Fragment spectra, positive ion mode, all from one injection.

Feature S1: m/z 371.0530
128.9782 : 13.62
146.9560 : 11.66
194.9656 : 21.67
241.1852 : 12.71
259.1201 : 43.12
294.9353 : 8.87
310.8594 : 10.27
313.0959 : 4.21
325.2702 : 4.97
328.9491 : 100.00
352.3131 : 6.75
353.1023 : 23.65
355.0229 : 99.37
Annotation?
Likely metal adduct ion. A better scan would help confirm this. Estimated probability 0.63. Elutes at 40.4 min.

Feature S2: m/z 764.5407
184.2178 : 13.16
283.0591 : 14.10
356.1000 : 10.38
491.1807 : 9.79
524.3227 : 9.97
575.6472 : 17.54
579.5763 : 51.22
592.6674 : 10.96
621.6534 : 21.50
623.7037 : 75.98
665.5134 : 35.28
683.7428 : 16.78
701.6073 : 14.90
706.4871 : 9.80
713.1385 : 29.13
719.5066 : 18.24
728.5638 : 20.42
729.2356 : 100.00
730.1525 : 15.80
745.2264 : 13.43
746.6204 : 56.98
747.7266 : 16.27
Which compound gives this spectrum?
Tentative composition C40H79NO10P+. Much of the strong signal is not assigned to this ion. Elutes at 39.5 min.

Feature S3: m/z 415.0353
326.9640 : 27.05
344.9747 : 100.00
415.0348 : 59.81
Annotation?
Likely inorganic or metal-containing ion. Estimated probability 0.80. Elutes at 39.4 min.

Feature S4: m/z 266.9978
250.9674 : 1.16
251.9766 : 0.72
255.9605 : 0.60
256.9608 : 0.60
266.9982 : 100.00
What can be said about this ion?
Likely inorganic or metal-containing ion. Estimated probability 0.80. Elutes at 39.3 min.

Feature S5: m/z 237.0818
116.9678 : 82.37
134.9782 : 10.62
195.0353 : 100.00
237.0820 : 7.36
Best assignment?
Probably not a sample metabolite as such: calcium adduct ion, CaC8H21O3S+. Estimated probability 0.93. Elutes at 40.1 min.

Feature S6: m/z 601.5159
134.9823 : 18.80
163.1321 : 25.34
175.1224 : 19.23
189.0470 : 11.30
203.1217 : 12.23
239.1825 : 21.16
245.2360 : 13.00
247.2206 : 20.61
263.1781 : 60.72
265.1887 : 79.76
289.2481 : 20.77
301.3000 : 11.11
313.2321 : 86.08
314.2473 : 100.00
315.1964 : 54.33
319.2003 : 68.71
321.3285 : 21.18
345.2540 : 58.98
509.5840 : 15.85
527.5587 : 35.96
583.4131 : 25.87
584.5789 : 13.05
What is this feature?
Tentative composition C39H69O4+. A better scan would help confirm this. Much of the strong signal is not assigned to this ion. Elutes at 39.4 min.

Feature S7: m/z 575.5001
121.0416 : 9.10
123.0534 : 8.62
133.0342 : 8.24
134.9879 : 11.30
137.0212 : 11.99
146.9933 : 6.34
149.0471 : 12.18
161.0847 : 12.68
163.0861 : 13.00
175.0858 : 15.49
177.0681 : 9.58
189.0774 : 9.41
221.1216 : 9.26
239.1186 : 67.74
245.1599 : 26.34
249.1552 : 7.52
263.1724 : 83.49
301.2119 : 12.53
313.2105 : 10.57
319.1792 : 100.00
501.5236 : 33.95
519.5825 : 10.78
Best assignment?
The ion is C37H67O4+. A better scan would help confirm this. Much of the strong signal is not assigned to this ion. Elutes at 39.5 min.

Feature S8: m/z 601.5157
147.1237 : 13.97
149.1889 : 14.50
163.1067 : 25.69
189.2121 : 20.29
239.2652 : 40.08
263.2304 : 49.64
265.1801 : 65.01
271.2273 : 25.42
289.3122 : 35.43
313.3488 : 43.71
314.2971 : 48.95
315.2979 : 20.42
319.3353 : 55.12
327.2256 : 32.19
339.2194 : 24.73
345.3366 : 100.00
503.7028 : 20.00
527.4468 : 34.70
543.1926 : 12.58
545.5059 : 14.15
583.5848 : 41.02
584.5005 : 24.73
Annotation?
Tentative composition C39H69O4+. Elutes at 40.6 min.

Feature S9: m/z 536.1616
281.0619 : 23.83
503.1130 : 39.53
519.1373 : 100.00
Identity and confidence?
Likely siloxane background ion. A better scan would help confirm this. Estimated probability 0.93. Elutes at 40.3 min.

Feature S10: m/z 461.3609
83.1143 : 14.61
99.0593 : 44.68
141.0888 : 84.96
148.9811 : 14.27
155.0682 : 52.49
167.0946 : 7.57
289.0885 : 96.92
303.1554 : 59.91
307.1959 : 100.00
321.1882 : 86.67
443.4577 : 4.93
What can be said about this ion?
Tentative composition C29H49O4+. Another ion of the same compound would help confirm this. Much of the strong signal is not assigned to this ion. Elutes at 40.7 min.

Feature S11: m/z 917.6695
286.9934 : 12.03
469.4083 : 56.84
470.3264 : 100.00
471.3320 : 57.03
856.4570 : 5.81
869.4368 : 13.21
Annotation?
Tentative composition C56H92NaO8+. The selected precursor is its M+2 isotope peak. Elutes at 40.1 min.

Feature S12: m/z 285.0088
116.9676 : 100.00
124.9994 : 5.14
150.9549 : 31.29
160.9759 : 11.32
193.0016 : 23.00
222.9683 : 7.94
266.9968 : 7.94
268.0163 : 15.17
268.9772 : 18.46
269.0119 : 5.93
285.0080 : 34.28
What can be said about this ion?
Likely inorganic or metal-containing ion. Estimated probability 0.80. Elutes at 39.4 min.

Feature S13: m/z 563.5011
93.0693 : 1.90 [C7H9+]
95.0853 : 19.09 [C7H11+]
97.1009 : 7.52 [C7H13+]
107.0851 : 1.82 [C8H11+]
109.1008 : 12.39 [C8H13+]
111.1164 : 5.04 [C8H15+]
121.1007 : 9.21 [C9H13+]
123.1163 : 8.02 [C9H15+]
125.1319 : 1.61 [C9H17+]
135.1163 : 8.07 [C10H15+]
137.1318 : 4.10 [C10H17+]
149.0442 : 3.93
149.1318 : 3.95 [C11H17+]
151.1475 : 3.23 [C11H19+]
233.2250 : 4.06 [C17H29+]
238.9841 : 1.92
239.2359 : 7.09 [C16H31O+]
251.2357 : 11.15 [C17H31O+]
256.9936 : 2.17
282.9738 : 2.36
475.0013 : 5.20
563.5009 : 100.00 [C36H67O4+ (precursor)]
Identity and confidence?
Tentative composition C36H67O4+. Elutes at 40.4 min.

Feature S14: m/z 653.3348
117.0096 : 55.47
147.0200 : 12.74 [C5H8O3P+]
184.0725 : 5.11
189.0301 : 22.61 [C7H10O4P+]
211.0505 : 12.29 [C10H12O3P+]
215.0819 : 5.14 [C10H16O3P+]
241.0612 : 19.86 [C11H14O4P+]
245.0925 : 44.78 [C11H18O4P+]
259.0124 : 8.79 [C6H13O7P2+]
297.1241 : 8.37 [C15H22O4P+]
323.1753 : 25.54 [C18H28O3P+]
335.0441 : 7.21
353.1859 : 70.95 [C19H30O4P+]
361.0951 : 18.01 [C15H23O6P2+]
369.1808 : 10.74 [C19H30O5P+]
383.1962 : 36.87 [C20H32O5P+]
391.1051 : 66.55 [C16H25O7P2+]
401.2068 : 18.55
417.1571 : 23.67 [C19H31O6P2+]
447.1675 : 100.00 [C20H33O7P2+]
597.2729 : 20.76 [C30H47O8P2+ (loss of C4H8)]
653.3330 : 79.83 [C34H55O8P2+ (precursor)]
What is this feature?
Tentative composition C34H55O8P2+. Estimated probability 0.57. Elutes at 40.4 min.

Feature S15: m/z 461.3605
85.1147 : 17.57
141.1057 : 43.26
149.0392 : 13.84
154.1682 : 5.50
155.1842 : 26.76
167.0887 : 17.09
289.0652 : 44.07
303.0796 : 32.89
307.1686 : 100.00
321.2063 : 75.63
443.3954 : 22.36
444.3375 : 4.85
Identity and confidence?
The ion is C29H49O4+. A better scan would help confirm this. Much of the strong signal is not assigned to this ion. Elutes at 39.8 min.

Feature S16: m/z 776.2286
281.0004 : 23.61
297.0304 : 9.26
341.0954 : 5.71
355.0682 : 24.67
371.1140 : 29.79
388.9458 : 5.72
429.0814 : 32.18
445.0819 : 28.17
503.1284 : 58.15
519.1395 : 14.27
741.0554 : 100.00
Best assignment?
Likely siloxane background ion. A better scan would help confirm this. Estimated probability 0.93. Elutes at 40.0 min.

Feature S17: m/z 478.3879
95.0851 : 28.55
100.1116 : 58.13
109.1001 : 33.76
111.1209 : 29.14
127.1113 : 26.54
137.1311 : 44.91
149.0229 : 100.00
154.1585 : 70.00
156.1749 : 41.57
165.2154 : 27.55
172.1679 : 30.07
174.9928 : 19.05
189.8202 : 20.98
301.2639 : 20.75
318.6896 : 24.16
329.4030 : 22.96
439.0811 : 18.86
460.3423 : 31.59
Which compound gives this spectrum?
Fragments with one fitting formula: 156.1749 C10H22N+, 154.1585 C10H20N+, 137.1311 C10H17+, 109.1001 C8H13+, 100.1116 C6H14N+, 95.0851 C7H11+. Elutes at 40.8 min.

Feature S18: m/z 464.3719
95.0859 : 55.48 [C7H11+]
97.0647 : 58.35 [C6H9O+]
97.9628 : 32.99
100.1115 : 100.00 [C6H14N+]
101.0600 : 43.06 [C5H9O2+]
123.0800 : 44.23 [C8H11O+]
149.0224 : 92.69 [C8H5O3+]
156.1758 : 41.01
156.8694 : 39.16
279.9926 : 37.56
Identity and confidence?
Tentative composition C28H50NO4+. Estimated probability 0.50. Elutes at 40.5 min.

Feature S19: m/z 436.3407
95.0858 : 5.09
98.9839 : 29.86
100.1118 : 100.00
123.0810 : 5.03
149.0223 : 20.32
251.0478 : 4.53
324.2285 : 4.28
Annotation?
Formula candidates: C26H46NO4+ 0.30. Fragments with one fitting formula: 100.1118 C6H14N+, 95.0858 C7H11+. Elutes at 40.6 min.

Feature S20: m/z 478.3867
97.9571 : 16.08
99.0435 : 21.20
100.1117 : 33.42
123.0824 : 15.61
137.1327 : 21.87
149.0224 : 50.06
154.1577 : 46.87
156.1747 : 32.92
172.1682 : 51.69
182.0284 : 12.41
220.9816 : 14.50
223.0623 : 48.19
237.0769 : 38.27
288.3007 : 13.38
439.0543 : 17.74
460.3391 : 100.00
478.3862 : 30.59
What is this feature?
Tentative composition C29H52NO4+. Another ion of the same compound would help confirm this. Elutes at 39.8 min.

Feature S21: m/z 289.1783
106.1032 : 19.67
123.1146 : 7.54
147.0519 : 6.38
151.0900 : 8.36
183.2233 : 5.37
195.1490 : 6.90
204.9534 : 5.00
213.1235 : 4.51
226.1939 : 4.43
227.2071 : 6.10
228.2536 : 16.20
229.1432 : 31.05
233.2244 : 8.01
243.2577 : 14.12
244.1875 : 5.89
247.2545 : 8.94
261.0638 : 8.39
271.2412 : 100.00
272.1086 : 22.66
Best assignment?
The ion is C18H25O3+. A better scan would help confirm this. Much of the strong signal is not assigned to this ion. Elutes at 40.0 min.

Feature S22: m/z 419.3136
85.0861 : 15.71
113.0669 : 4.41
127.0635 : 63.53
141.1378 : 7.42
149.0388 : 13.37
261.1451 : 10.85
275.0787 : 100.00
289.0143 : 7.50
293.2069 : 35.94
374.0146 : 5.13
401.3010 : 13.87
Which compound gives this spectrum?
The ion is C26H43O4+. A better scan would help confirm this. Much of the strong signal is not assigned to this ion. Elutes at 40.2 min.

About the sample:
Organism: Mus musculus
Acquired on: LTQ Orbitrap Velos Pro
Study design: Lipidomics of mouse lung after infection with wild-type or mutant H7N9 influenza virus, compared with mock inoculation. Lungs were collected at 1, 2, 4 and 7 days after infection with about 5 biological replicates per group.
Time: 2 days
Material: lung
Method: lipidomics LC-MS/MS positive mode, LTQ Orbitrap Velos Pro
Study: Mouse lung lipidomics response to a wild type infectious clone of H7N9 Influenza virus and mutants
